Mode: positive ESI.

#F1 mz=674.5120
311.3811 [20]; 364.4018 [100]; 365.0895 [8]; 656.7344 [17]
Ion formula probably C37H73NO7P+. Some main peaks are unassigned, so the spectrum may be mixed. RT = 56.5 min

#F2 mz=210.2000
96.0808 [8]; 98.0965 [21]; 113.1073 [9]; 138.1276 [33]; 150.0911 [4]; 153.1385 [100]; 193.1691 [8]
No formula scored well. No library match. RT = 57.5 min

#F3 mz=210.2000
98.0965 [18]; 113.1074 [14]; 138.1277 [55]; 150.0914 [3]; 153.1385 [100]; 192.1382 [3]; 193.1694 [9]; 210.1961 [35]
No formula scored well. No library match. RT = 59.1 min

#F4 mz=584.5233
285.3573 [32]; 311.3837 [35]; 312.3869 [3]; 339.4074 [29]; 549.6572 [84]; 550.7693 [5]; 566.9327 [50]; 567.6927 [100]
Composition C35H70NO5+; not identified further. A better scan would help confirm this. Some main peaks are unassigned, so the spectrum may be mixed. RT = 59.3 min

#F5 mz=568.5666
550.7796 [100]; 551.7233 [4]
Ion formula probably C36H74NO3+. Some main peaks are unassigned, so the spectrum may be mixed. RT = 60.5 min

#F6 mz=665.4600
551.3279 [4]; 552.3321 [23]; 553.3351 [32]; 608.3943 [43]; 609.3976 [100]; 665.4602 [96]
Precursor loses C4H8 to 609.3976. Formula candidates: C38H65O9+ (score 0.37, explains 89%). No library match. RT = 60.8 min

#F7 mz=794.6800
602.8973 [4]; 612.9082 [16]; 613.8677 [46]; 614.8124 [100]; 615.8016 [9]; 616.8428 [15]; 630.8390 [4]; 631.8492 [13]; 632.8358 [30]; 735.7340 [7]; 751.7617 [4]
Ion formula probably C48H90NO7+. The selected precursor is its M+2 isotope peak. RT = 62.0 min

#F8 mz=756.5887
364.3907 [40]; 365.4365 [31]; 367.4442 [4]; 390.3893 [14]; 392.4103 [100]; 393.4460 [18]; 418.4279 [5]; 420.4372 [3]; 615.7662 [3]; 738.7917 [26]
Composition C43H83NO7P+; not identified further. A better scan would help confirm this. Some main peaks are unassigned, so the spectrum may be mixed. RT = 62.3 min

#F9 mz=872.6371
93.0706 [6] C7H9+; 95.0857 [28] C7H11+; 97.1012 [20] C7H13+; 109.1010 [20] C8H13+; 113.1074 [30]; 121.1008 [8] C9H13+; 122.0005 [5] C2H5NO3P+; 123.1172 [8] C9H15+; 124.1119 [34] C8H14N+; 128.8962 [5]; 135.1173 [12] C10H15+; 139.1228 [11]; 184.0730 [100] C5H15NO4P+; 192.8379 [6]; 267.2488 [5]; 349.3444 [9] C24H45O+; 351.2328 [6] C24H31O2+; 352.2825 [9] C21H38NO3+; 486.4225 [5]; 587.6823 [6]; 687.6284 [24] C45H83O4+; 723.3745 [5]
Likely formula C48H90NO10P ([M+H]+, ion C48H91NO10P+). Class: Glycerophospholipids. RT = 62.3 min

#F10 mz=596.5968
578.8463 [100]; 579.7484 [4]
Ion formula probably C38H78NO3+. Some main peaks are unassigned, so the spectrum may be mixed. RT = 62.9 min

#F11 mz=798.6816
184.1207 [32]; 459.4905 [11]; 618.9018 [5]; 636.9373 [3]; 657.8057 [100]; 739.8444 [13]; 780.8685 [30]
Ion formula probably C47H92NO8+. Some main peaks are unassigned, so the spectrum may be mixed. RT = 63.1 min

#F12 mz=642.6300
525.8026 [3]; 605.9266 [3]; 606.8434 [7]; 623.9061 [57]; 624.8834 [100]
Ion formula probably C40H82NO4+. The selected precursor is its M+2 isotope peak. RT = 63.2 min

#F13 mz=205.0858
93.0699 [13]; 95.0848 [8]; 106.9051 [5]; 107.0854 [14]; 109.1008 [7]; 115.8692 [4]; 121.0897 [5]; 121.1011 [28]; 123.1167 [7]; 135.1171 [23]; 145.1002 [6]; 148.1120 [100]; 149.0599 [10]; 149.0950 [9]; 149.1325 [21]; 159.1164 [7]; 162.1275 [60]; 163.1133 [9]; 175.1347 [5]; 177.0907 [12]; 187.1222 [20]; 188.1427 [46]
Ion formula probably C12H13O3+. This spectrum alone may not be enough to confirm it. RT = 63.5 min

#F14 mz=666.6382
264.2688 [12] C18H34N+; 265.2527 [4] C18H33O+; 282.2794 [18] C18H36NO+; 300.2900 [18] C18H38NO2+; 311.2948 [100] C20H39O2+; 318.3006 [8] C18H40NO3+; 630.6178 [7] C42H80NO2+; 648.6281 [31] C42H82NO3+; 666.6316 [19]
Likely formula C42H83NO4 ([M+H]+, ion C42H84NO4+). Class: Sphingolipids. RT = 63.6 min

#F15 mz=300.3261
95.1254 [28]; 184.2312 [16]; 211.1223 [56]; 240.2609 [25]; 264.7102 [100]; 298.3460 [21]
Ion formula probably C19H42NO+. A better scan would help confirm this. Some main peaks are unassigned, so the spectrum may be mixed. RT = 63.7 min

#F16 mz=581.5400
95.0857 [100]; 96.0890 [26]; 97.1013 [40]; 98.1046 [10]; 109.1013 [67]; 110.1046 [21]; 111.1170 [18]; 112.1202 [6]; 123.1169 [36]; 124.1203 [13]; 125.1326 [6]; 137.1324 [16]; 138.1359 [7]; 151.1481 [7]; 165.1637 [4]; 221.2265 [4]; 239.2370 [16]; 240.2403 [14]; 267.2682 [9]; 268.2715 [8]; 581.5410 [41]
Small ions: 151.1481 C11H19+, 137.1324 C10H17+, 125.1326 C9H17+, 123.1169 C9H15+, 111.1170 C8H15+, 109.1013 C8H13+, 97.1013 C7H13+, 95.0857 C7H11+. No formula scored well. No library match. RT = 64.0 min

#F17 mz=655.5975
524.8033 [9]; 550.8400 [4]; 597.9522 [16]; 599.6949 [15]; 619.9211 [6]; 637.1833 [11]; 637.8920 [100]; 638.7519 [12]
Ion formula probably C42H80NaO3+. Another ion of the same compound would help confirm this. RT = 64.0 min

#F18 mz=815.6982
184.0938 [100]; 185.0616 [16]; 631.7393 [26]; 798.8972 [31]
Ion formula probably C47H96N2O6P+. RT = 64.6 min

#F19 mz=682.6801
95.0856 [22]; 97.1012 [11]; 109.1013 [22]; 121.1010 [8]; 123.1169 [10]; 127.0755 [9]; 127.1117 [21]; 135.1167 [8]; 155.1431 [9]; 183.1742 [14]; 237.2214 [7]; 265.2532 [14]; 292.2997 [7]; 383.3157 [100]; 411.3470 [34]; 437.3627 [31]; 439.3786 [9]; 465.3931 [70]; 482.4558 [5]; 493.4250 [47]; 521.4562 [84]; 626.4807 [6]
Small ions: 135.1167 C10H15+, 123.1169 C9H15+, 121.1010 C9H13+, 109.1013 C8H13+, 97.1012 C7H13+, 95.0856 C7H11+. No formula scored well. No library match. RT = 65.1 min

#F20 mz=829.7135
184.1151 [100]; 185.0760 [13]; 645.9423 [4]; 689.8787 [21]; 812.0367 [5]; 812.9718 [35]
Ion formula probably C48H98N2O6P+. Some main peaks are unassigned, so the spectrum may be mixed. RT = 65.2 min

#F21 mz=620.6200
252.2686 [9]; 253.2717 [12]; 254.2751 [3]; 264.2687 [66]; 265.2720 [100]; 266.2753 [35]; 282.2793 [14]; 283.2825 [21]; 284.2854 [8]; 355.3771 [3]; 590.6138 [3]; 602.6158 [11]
Ion formula probably C41H80NO2+. The selected precursor is its M+2 isotope peak. RT = 65.2 min

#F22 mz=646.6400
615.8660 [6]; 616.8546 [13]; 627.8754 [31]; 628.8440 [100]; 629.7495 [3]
Likely inorganic or metal-containing ion. RT = 65.3 min

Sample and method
Source: Homo sapiens
Instrument: LTQ Orbitrap Velos
Run details: treatment: icMERS-CoV infection; method: lipidomics LC-MS/MS positive mode, HSS T3 column, LTQ Orbitrap Velos; material: primary human airway epithelial cells; time: 0 h
Dataset: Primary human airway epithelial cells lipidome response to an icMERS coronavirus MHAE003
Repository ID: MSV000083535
